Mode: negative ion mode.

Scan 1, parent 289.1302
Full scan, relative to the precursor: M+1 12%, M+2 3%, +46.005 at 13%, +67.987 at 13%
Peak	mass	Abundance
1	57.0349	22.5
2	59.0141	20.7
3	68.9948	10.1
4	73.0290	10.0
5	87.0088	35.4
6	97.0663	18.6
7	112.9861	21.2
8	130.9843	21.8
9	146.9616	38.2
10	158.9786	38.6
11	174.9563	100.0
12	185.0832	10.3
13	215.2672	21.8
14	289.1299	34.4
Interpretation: Probably not a sample metabolite as such: magnesium adduct ion, MgC12H24NO3Cl-. Elutes at 2.9 min. Energy setting: 28.

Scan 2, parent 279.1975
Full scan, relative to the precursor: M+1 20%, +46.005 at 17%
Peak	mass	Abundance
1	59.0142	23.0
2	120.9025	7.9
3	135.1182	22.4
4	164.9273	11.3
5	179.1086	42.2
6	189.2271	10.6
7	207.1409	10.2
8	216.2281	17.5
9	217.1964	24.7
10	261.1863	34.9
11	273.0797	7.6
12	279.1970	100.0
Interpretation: Probably FA 17:3;O, C17H28O3, as [M-H]-. Elutes at 2.9 min. Energy setting: 28.
Fragment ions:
- 279.1970 C17H27O3- precursor
- 261.1863 C17H25O2- loss of H2O
- 217.1964 C16H25- loss of CH2O3
- 179.1086 C11H15O2-
- 135.1182 C10H15-
- 59.0142 C2H3O2-

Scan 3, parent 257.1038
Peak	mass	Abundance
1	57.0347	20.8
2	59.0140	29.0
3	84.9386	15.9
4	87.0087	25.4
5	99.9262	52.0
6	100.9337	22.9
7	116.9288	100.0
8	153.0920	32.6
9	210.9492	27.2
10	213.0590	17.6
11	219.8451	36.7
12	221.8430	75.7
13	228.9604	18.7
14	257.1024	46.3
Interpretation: The ion is C12H17O6-. A better scan would help confirm this. The spectrum may be mixed. Elutes at 3.0 min. Energy setting: 28.

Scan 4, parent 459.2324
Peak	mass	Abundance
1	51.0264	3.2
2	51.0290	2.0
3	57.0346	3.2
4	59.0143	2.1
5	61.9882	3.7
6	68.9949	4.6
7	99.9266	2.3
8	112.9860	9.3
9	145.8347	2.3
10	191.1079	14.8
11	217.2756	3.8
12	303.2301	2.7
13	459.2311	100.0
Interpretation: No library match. Formula: undetermined. Small ions: 59.0143 C2H3O2-, 57.0346 C3H5O-. The spectrum may be mixed. Elutes at 3.0 min. Energy setting: 28.

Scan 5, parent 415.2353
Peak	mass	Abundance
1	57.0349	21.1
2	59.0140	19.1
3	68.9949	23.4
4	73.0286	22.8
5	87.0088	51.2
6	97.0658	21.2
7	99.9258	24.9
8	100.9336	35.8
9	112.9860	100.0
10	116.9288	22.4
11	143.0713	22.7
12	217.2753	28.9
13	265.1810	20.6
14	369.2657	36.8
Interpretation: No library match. Formula: undetermined. Small ions: 143.0713 C7H11O3-, 97.0658 C6H9O-, 87.0088 C3H3O3-, 59.0140 C2H3O2-, 57.0349 C3H5O-. The spectrum may be mixed. Elutes at 3.0 min. Energy setting: 28.

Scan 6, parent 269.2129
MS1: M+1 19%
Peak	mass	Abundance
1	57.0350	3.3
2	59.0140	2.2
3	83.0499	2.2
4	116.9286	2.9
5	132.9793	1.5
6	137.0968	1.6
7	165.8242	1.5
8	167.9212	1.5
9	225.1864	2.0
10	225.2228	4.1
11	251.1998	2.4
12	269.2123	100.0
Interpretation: Best ion formula, uncertain: C16H29O3-. Elutes at 3.0 min. Energy setting: 28.
Fragment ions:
- 269.2123 C16H29O3- precursor
- 225.2228 C15H29O- loss of CO2
- 225.1864 C14H25O2- loss of C2H4O
- 137.0968 C9H13O-
- 83.0499 C5H7O-
- 59.0140 C2H3O2-
- 57.0350 C3H5O-

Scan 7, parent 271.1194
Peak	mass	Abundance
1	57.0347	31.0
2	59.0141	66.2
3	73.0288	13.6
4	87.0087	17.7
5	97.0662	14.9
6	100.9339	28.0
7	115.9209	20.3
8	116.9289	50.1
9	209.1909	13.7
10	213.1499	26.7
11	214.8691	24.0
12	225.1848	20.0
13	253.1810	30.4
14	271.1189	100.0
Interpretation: Best ion formula, uncertain: C13H19O6-. The spectrum may be mixed. Elutes at 3.0 min. Energy setting: 28.

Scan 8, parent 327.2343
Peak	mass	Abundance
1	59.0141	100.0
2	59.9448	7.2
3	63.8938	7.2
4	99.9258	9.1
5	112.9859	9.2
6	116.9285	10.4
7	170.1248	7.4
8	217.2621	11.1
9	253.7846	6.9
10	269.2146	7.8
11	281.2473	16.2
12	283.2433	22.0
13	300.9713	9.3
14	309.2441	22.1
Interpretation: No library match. Candidate ion formulas, none certain: C22H31O2-, score 0.10. Small ions: 59.0141 C2H3O2-. The spectrum may be mixed. Elutes at 3.0 min. Energy setting: 28.

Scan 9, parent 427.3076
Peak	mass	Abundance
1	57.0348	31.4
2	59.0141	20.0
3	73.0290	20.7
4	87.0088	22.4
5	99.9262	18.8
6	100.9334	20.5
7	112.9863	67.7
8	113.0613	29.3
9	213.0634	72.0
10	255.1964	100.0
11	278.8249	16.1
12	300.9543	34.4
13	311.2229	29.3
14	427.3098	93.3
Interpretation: C24H43O6-; most likely C24H44O6 as [M-H]-. No structure assigned. The spectrum may be mixed. Elutes at 3.0 min. Energy setting: 28.
Candidates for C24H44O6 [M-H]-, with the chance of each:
- CCCCCC1OC(=O)C(C)C(O)C(C)C(O)C(C)CC(C)C(=O)C(C)C(O)C1C, p=0.09
- CCC1OC(=O)C(C)C(O)C(C)C(O)C(C)CC(C)CC(C)C(=O)C(C)C(O)C1C, p=0.06
- not listed, p=0.85
Fragment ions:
- 427.3098 C24H43O6- precursor
- 311.2229 C18H31O4-
- 255.1964 C15H27O3-
- 113.0613 C6H9O2-
- 87.0088 C3H3O3-
- 73.0290 C3H5O2-
- 59.0141 C2H3O2-
- 57.0348 C3H5O-

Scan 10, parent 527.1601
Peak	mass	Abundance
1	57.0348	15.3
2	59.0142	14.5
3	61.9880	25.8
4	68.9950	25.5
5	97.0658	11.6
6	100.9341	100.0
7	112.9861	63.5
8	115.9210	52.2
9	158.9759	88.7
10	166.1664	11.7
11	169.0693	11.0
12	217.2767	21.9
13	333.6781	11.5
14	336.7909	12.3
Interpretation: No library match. Formula: undetermined. Small ions: 97.0658 C6H9O-, 59.0142 C2H3O2-, 57.0348 C3H5O-. The spectrum may be mixed. Elutes at 3.1 min. Energy setting: 28.

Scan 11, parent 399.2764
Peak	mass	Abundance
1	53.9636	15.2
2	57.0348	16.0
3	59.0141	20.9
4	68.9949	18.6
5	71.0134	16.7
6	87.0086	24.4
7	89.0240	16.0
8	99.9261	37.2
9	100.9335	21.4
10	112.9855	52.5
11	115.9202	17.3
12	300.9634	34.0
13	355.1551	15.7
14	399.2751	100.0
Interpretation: Best ion formula, uncertain: C22H39O6-. This ion alone may not settle the call. Much of the strong signal is not assigned to this ion. The spectrum may be mixed. Elutes at 3.1 min. Energy setting: 28.

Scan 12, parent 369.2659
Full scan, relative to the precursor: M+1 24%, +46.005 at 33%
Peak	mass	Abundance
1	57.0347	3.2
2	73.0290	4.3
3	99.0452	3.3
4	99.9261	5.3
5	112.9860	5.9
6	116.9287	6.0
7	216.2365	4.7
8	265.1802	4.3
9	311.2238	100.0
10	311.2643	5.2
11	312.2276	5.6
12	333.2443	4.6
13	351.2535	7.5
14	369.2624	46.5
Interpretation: The ion is C21H37O5-. A better scan would help confirm this. Elutes at 3.1 min. Energy setting: 28.
Fragment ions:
- 369.2624 C21H37O5- precursor
- 351.2535 C21H35O4- loss of H2O
- 333.2443 C21H33O3- loss of 2 H2O
- 311.2238 C18H31O4- loss of C3H6O
- 73.0290 C3H5O2-

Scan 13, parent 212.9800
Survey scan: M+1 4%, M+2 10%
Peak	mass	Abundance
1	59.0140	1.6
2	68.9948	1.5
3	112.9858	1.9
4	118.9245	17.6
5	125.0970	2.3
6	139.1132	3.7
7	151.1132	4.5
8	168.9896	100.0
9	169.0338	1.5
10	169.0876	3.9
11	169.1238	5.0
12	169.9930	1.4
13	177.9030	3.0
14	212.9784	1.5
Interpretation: Likely PFBA, O=C(O)C(F)(F)C(F)(F)C(F)(F)F or a close isomer (C4HF7O2, [M-H]-). Elutes at 3.1 min. Energy setting: 28.
Candidates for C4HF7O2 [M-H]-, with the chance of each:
- PFBA, O=C(O)C(F)(F)C(F)(F)C(F)(F)F, p=0.48
- not listed, p=0.52
Fragment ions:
- 212.9784 C4F7O2- precursor
- 168.9896 C3F7- loss of CO2

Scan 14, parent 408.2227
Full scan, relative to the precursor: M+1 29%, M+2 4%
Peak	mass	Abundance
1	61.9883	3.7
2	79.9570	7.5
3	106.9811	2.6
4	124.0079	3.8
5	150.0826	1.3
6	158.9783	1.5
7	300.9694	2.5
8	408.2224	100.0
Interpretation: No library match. Candidate ion formulas, none certain: C22H34NO4S-, score 0.21. Elutes at 3.1 min. Energy setting: 28.

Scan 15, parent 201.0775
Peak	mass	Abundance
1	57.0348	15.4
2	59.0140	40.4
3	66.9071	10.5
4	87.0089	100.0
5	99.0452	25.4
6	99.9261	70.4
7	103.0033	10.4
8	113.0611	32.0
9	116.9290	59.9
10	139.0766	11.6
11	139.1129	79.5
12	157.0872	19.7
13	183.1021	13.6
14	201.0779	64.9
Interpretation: Best ion formula, uncertain: C9H13O5-. The call may need more than this one scan. The spectrum may be mixed. Elutes at 3.1 min. Energy setting: 28.
Fragment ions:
- 201.0779 C9H13O5- precursor
- 157.0872 C8H13O3- loss of CO2
- 139.0766 C8H11O2- loss of CH2O3
- 113.0611 C6H9O2- loss of C3H4O3
- 103.0033 C3H3O4- loss of C6H10O
- 99.0452 C5H7O2-
- 87.0089 C3H3O3-
- 59.0140 C2H3O2-
- 57.0348 C3H5O-

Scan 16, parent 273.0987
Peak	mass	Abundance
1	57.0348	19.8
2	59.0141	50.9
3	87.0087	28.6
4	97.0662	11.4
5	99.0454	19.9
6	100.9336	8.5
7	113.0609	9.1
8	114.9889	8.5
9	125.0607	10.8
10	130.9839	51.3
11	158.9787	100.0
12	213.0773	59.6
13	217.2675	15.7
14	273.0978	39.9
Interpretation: The ion is C12H17O7-. The spectrum may be mixed. Elutes at 3.1 min. Energy setting: 28.
Fragment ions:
- 273.0978 C12H17O7- precursor
- 213.0773 C10H13O5- loss of C2H4O2
- 125.0607 C7H9O2-
- 113.0609 C6H9O2-
- 99.0454 C5H7O2-
- 97.0662 C6H9O-
- 87.0087 C3H3O3-
- 59.0141 C2H3O2-
- 57.0348 C3H5O-

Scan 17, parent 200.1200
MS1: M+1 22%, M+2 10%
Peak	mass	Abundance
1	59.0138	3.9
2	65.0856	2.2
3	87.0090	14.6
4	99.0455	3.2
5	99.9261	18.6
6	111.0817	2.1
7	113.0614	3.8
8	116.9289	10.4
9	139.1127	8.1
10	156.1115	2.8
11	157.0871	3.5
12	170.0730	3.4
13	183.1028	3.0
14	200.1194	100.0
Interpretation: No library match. Formula: undetermined. Small ions: 170.0730 C10H8N3-, 139.1127 C9H15O-. Elutes at 3.2 min. Energy setting: 28.

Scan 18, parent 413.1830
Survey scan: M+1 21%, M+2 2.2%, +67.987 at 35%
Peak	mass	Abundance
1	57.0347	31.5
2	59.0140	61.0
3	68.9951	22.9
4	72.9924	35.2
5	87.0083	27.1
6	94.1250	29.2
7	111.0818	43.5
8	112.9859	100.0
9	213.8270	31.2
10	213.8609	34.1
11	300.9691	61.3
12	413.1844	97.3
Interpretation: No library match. Formula: undetermined. Small ions: 111.0818 C7H11O-, 87.0083 C3H3O3-, 59.0140 C2H3O2-, 57.0347 C3H5O-. Elutes at 3.2 min. Energy setting: 28.

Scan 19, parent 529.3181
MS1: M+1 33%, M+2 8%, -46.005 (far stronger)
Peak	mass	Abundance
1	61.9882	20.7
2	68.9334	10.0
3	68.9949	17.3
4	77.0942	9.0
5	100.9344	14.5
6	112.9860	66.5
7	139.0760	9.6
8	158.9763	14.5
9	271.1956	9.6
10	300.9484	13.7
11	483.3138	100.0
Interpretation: Best ion formula, uncertain: C31H45O7-. This ion alone may not settle the call. Much of the strong signal is not assigned to this ion. Elutes at 3.2 min. Energy setting: 28.

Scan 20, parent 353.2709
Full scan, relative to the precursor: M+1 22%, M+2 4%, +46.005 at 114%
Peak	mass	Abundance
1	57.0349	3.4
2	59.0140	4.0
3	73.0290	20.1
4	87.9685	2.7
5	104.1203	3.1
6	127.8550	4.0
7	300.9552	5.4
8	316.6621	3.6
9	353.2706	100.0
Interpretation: Best ion formula, uncertain: C21H37O4-. Elutes at 3.2 min. Energy setting: 28.
Fragment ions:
- 353.2706 C21H37O4- precursor
- 73.0290 C3H5O2-
- 59.0140 C2H3O2-
- 57.0349 C3H5O-

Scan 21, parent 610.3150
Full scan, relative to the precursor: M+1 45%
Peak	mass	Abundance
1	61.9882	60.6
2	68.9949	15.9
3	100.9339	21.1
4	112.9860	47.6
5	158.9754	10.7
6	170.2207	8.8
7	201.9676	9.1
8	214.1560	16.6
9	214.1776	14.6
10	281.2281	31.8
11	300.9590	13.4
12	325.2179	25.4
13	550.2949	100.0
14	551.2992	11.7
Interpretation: Best ion formula, uncertain: C31H49NO9P-. Elutes at 3.2 min. Energy setting: 28.
Fragment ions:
- 550.2949 C29H45NO7P- loss of C2H4O2
- 325.2179 C22H29O2-
- 281.2281 C21H29-

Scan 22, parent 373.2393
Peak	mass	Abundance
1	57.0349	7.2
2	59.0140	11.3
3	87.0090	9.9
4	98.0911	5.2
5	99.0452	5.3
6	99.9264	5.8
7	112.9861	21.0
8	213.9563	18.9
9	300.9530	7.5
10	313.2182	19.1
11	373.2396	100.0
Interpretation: Best ion formula, uncertain: C23H33O4-. A better scan would help confirm this. The spectrum may be mixed. Elutes at 3.2 min. Energy setting: 28.

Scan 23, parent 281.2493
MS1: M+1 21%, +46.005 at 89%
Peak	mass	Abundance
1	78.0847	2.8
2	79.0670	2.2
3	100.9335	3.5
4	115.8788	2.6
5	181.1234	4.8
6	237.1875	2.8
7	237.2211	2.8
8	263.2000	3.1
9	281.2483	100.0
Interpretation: Tentatively the lipid FA 18:1 (C18H34O2, [M-H]-). Elutes at 3.3 min. Energy setting: 28.

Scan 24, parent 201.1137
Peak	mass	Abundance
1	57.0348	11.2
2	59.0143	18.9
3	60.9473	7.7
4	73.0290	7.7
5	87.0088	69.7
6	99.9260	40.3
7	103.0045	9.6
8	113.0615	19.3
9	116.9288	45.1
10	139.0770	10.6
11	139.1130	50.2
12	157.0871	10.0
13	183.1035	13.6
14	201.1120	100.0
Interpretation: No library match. Formula: undetermined. Small ions: 157.0871 C8H13O3-, 139.1130 C9H15O-, 139.0770 C8H11O2-, 113.0615 C6H9O2-, 103.0045 C3H3O4-, 87.0088 C3H3O3-, 73.0290 C3H5O2-, 59.0143 C2H3O2-, 57.0348 C3H5O-. The spectrum may be mixed. Elutes at 3.3 min. Energy setting: 28.

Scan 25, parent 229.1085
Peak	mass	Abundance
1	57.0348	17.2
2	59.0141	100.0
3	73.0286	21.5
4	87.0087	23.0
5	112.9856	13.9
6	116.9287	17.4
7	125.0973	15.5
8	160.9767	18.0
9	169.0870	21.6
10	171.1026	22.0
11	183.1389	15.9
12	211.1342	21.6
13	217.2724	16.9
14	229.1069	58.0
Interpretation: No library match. Candidate ion formulas, none certain: C11H17O5-, score 0.63. The first would be C11H18O5 as [M-H]-. If C11H17O5-: assigned ions: 171.1026 C9H15O3-, 169.0870 C9H13O3-, 125.0973 C8H13O-, 87.0087 C3H3O3-, 59.0141 C2H3O2-, 57.0348 C3H5O-. The spectrum may be mixed. Elutes at 3.3 min. Energy setting: 28.

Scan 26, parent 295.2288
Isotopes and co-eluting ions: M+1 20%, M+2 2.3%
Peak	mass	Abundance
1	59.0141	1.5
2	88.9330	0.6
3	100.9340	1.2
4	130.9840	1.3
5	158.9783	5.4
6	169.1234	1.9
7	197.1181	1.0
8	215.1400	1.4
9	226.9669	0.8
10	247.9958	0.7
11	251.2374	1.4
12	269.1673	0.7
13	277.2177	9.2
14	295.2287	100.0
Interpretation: The ion is C18H31O3-. A better scan would help confirm this. Elutes at 3.3 min. Energy setting: 28.
Fragment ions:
- 295.2287 C18H31O3- precursor
- 277.2177 C18H29O2- loss of H2O
- 197.1181 C11H17O3- loss of C7H14
- 169.1234 C10H17O2-
- 59.0141 C2H3O2-

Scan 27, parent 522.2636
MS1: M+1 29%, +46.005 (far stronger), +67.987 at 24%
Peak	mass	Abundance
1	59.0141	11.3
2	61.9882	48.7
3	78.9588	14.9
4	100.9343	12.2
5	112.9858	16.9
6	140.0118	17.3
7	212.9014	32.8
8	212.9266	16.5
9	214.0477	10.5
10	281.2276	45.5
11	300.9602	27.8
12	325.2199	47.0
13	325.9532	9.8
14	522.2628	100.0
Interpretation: The ion is C27H41NO7P-. This ion alone may not settle the call. Elutes at 3.3 min. Energy setting: 28.

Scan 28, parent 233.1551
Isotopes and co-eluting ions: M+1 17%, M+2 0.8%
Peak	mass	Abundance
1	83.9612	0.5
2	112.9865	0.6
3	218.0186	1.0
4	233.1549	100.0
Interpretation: Best ion formula, uncertain: C15H21O2-. Elutes at 3.4 min. Energy setting: 28.

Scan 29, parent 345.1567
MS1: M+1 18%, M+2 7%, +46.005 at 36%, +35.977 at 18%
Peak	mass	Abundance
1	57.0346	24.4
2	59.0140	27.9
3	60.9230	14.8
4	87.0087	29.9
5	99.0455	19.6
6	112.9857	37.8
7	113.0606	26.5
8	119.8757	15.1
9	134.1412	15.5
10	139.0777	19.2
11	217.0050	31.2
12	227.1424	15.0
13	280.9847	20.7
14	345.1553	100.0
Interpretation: Best ion formula, uncertain: C16H25O8-. The call may need more than this one scan. Elutes at 3.4 min. Energy setting: 28.

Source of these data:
Species: Mus musculus
MS platform: Thermo Q Exactive HF hybrid Orbitrap
Study design: Lipidomics of liver from wild-type and Cyp2c44 knockout mice on standard chow, testing whether loss of the epoxygenase changes hepatic lipid and fatty acid levels. Liver homogenates were analysed in positive and negative ionisation modes.
Medium: standard chow diet
Material: liver
Study: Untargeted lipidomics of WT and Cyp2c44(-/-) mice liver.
